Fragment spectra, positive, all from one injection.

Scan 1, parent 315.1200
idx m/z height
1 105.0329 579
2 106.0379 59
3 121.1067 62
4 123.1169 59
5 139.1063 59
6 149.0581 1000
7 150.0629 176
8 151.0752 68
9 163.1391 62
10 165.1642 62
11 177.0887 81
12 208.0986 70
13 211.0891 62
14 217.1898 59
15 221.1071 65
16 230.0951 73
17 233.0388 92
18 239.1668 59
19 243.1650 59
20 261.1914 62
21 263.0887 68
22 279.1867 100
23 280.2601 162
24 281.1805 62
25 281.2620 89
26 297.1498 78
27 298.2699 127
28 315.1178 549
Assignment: Likely Diethylene glycol dibenzoate, O=C(OCCOCCOC(=O)c1ccccc1)c1ccccc1 (C18H18O5, [M+H]+). Confidence 0.80. Elutes at 292 s.
Chance of each structure for C18H18O5 [M+H]+: Diethylene glycol dibenzoate, O=C(OCCOCCOC(=O)c1ccccc1)c1ccccc1: 0.80; other: 0.20
Peak assignments: 105.0329: C7H5O+ benzoyl; 149.0581: C9H9O2+ (*CCOC(=O)c1ccccc1); 151.0752: C9H11O2+ (*CCOC(=O)c1ccccc1); 177.0887: C11H13O2+; 263.0887: C14H15O5+ loss of C4H4; 315.1178: precursor

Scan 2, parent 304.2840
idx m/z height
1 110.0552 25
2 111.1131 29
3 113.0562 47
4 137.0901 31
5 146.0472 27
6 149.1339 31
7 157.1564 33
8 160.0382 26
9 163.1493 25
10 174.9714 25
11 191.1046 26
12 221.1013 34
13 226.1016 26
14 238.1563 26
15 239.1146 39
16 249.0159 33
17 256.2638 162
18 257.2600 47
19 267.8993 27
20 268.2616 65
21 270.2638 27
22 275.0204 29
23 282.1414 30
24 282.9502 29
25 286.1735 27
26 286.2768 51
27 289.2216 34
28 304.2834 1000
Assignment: Ion formula probably C17H38NO3+. Elutes at 293 s.

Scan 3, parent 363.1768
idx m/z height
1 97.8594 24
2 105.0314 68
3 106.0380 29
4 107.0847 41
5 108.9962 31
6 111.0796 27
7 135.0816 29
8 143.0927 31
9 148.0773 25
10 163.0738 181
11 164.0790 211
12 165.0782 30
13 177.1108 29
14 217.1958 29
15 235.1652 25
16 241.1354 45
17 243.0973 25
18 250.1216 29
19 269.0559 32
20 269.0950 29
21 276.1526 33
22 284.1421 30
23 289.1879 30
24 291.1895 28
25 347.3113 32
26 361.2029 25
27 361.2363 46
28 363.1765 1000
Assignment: Ion formula probably C20H27O6+. A better scan would help confirm this. Elutes at 294 s.

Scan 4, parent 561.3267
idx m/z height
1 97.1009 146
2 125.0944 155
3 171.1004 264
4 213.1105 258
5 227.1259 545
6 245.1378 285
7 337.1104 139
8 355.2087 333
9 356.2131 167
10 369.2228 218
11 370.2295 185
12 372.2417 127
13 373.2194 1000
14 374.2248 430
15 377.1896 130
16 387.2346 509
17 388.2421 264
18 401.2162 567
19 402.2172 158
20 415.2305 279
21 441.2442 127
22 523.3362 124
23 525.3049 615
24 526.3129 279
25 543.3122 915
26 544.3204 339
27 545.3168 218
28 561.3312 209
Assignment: Ion formula probably C28H49O11+. Elutes at 295 s.
Peak assignments: 97.1009: C7H13+; 125.0944: C8H13O+; 171.1004: C9H15O3+; 213.1105: C11H17O4+; 227.1259: C12H19O4+; 245.1378: C12H21O5+; 337.1104: C13H21O10+; 355.2087: C19H31O6+; 369.2228: C20H33O6+; 373.2194: C19H33O7+; 387.2346: C20H35O7+; 401.2162: C20H33O8+; 415.2305: C21H35O8+; 441.2442: C23H37O8+; 525.3049: C28H45O9+ loss of 2 H2O; 543.3122: C28H47O10+ loss of H2O

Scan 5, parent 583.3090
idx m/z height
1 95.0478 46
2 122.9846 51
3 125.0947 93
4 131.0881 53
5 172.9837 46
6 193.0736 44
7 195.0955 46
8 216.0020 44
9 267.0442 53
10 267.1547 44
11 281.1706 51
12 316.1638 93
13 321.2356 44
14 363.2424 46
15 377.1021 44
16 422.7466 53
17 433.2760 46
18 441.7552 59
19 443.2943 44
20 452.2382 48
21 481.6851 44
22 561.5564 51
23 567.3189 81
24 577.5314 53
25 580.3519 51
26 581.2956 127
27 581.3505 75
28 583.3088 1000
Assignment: The ion is C28H48NaO11+. This ion alone may not settle the call. Elutes at 295 s.

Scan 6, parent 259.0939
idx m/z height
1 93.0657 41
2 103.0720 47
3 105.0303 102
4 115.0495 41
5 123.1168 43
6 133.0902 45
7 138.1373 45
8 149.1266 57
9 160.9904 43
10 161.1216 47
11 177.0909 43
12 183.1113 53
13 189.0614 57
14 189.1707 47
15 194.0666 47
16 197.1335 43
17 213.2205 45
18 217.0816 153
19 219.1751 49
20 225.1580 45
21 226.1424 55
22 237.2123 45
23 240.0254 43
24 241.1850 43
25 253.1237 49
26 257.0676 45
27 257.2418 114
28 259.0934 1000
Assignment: The ion is C13H16NaO4+. This ion alone may not settle the call. Elutes at 296 s.

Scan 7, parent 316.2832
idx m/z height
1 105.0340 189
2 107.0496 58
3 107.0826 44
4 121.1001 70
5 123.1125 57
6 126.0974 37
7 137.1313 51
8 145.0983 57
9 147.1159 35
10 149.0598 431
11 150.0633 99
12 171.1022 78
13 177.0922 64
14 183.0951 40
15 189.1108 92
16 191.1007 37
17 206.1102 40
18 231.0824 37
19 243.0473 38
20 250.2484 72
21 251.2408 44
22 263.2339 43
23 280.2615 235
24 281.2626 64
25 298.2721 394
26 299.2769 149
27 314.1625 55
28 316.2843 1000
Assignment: Ion formula probably C18H38NO3+. Elutes at 297 s.

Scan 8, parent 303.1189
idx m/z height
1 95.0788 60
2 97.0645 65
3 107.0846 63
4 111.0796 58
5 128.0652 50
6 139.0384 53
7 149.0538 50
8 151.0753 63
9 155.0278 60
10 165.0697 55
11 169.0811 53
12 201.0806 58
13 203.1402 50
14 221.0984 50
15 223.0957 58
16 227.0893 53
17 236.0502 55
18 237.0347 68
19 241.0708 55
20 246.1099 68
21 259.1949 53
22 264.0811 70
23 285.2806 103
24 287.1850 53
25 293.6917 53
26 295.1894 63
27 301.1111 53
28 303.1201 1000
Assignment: Ion formula probably C15H20NaO5+. This ion alone may not settle the call. Elutes at 299 s.

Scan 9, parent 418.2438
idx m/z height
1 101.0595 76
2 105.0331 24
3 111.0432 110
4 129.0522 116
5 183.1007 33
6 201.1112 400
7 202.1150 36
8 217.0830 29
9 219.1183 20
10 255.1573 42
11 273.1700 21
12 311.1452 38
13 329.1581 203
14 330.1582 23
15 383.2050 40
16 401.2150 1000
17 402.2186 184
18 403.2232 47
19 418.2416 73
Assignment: Tentatively (AA-BD)2 cylic, O=C1CCCCC(=O)OCCCCOC(=O)CCCCC(=O)OCCCCO1 (C20H32O8, [M+NH4]+). Confidence 0.61. Elutes at 300 s.
Chance of each structure for C20H32O8 [M+NH4]+: (AA-BD)2 cylic, O=C1CCCCC(=O)OCCCCOC(=O)CCCCC(=O)OCCCCO1: 0.61; other: 0.39
Peak assignments: 101.0595: C5H9O2+; 111.0432: C6H7O2+; 129.0522: C6H9O3+; 201.1112: C10H17O4+; 255.1573: C14H23O4+; 329.1581: C16H25O7+ loss of C4H11NO; 383.2050: C20H31O7+ loss of H2O + NH3; 401.2150: C20H33O8+ loss of NH3; 418.2416: precursor

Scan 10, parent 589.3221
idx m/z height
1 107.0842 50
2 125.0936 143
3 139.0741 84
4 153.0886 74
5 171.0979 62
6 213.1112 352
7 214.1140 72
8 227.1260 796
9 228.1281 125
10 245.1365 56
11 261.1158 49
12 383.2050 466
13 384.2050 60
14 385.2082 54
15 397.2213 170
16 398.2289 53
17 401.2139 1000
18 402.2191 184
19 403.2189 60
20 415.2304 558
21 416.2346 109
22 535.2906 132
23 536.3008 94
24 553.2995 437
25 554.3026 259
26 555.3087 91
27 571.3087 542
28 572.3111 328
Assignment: Ion formula probably C29H49O12+. Elutes at 301 s.
Peak assignments: 107.0842: C8H11+; 125.0936: C8H13O+; 139.0741: C8H11O2+; 153.0886: C9H13O2+; 213.1112: C11H17O4+; 227.1260: C12H19O4+; 245.1365: C12H21O5+; 383.2050: C20H31O7+; 397.2213: C21H33O7+; 401.2139: C20H33O8+; 415.2304: C21H35O8+; 535.2906: C29H43O9+ loss of 3 H2O; 553.2995: C29H45O10+ loss of 2 H2O; 571.3087: C29H47O11+ loss of H2O

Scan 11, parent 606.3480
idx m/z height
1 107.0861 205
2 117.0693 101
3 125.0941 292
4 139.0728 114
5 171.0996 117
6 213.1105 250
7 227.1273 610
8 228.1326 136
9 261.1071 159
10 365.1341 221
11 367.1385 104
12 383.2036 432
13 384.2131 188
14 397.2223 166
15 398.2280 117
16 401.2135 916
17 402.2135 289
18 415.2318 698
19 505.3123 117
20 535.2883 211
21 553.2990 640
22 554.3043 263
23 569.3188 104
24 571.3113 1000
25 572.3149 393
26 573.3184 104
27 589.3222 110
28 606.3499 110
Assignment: Ion formula probably C29H52NO12+. Confidence 0.82. Elutes at 301 s.
Peak assignments: 107.0861: C8H11+; 117.0693: C9H9+; 125.0941: C8H13O+; 139.0728: C8H11O2+; 171.0996: C9H15O3+; 213.1105: C11H17O4+; 227.1273: C12H19O4+; 383.2036: C20H31O7+; 397.2223: C21H33O7+; 401.2135: C20H33O8+; 402.2135: C19H32NO8+; 415.2318: C21H35O8+; 535.2883: C29H43O9+ loss of H9NO3; 553.2990: C29H45O10+ loss of 2 H2O + NH3; 571.3113: C29H47O11+ loss of H2O + NH3; 589.3222: C29H49O12+ loss of NH3; 606.3499: precursor

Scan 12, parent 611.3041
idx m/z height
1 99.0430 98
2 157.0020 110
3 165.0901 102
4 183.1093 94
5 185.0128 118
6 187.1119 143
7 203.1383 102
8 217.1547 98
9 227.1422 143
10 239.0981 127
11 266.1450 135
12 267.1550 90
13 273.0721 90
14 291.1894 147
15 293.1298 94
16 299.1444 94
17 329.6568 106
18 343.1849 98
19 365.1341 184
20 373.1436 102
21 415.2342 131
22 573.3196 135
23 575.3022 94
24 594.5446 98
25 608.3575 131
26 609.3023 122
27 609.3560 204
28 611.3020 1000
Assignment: Ion formula probably C29H48NaO12+. This ion alone may not settle the call. Confidence 0.81. Elutes at 302 s.
Peak assignments: 165.0901: C10H13O2+; 187.1119: C13H15O+; 203.1383: C12H20NaO+; 217.1547: C13H22NaO+; 227.1422: C16H19O+; 291.1894: C16H28NaO3+; 343.1849: C19H28NaO4+; 415.2342: C21H35O8+; 611.3020: precursor

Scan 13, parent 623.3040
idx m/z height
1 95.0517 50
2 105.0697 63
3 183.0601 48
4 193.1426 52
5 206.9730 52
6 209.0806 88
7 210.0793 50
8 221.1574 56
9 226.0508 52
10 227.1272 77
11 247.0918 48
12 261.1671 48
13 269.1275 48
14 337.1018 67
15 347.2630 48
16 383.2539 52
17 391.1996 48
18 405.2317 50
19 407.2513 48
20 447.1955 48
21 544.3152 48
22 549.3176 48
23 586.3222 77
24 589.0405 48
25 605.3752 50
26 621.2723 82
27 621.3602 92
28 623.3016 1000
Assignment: Ion formula probably C30H48NaO12+. This ion alone may not settle the call. Confidence 0.69. Elutes at 304 s.
Peak assignments: 105.0697: C8H9+; 183.0601: C7H12NaO4+; 193.1426: C9H21O4+; 206.9730: C3H4NaO9+; 209.0806: C11H13O4+; 227.1272: C12H19O4+; 247.0918: C12H16NaO4+; 261.1671: C13H25O5+; 447.1955: C22H32NaO8+; 623.3016: precursor

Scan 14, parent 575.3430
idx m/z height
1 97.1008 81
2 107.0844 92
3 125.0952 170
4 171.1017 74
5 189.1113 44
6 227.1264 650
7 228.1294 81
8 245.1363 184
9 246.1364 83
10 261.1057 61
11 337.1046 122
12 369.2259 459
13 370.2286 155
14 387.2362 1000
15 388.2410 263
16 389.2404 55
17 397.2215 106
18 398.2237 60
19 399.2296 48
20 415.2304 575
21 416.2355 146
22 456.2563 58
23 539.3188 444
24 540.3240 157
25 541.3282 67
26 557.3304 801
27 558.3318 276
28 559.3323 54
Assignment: Ion formula probably C29H51O11+. Elutes at 306 s.
Peak assignments: 97.1008: C7H13+; 107.0844: C8H11+; 125.0952: C8H13O+; 171.1017: C9H15O3+; 189.1113: C9H17O4+; 227.1264: C12H19O4+; 245.1363: C12H21O5+; 369.2259: C20H33O6+; 387.2362: C20H35O7+; 397.2215: C21H33O7+; 415.2304: C21H35O8+; 539.3188: C29H47O9+ loss of 2 H2O; 557.3304: C29H49O10+ loss of H2O

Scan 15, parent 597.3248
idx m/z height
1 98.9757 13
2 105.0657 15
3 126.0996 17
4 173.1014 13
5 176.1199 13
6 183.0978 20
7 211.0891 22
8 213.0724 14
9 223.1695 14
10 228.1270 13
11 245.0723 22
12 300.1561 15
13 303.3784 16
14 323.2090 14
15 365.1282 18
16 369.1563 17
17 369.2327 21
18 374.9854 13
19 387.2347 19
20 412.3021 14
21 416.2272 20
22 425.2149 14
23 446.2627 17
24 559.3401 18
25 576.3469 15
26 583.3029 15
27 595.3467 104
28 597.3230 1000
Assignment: The ion is C29H50NaO11+. This ion alone may not settle the call. Elutes at 306 s.

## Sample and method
Species: Homo sapiens
Mass spectrometer: maXis
Sample: material: skin swab
Dataset: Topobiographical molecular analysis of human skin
